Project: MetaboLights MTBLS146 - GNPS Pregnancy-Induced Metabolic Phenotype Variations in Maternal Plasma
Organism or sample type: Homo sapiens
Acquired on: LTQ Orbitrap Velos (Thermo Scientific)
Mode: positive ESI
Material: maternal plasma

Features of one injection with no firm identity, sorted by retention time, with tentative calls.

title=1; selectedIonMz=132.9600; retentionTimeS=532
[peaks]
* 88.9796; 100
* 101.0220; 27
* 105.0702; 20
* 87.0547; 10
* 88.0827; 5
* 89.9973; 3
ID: Reads as inorganic or metal-containing ion. This scan alone may not settle the call. (p = 0.78)

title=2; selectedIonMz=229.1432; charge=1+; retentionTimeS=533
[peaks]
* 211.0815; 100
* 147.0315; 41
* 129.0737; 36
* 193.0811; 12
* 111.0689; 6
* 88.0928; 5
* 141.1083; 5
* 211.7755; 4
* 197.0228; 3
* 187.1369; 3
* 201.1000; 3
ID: Composition C12H21O4+; not identified further. This scan alone may not settle the call. Much of the strong signal is not assigned to this ion.

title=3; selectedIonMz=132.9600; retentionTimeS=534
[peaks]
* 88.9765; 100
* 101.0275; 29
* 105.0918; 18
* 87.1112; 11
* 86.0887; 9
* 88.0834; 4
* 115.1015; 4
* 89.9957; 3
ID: Reads as inorganic or metal-containing ion. This scan alone may not settle the call. (p = 0.78)
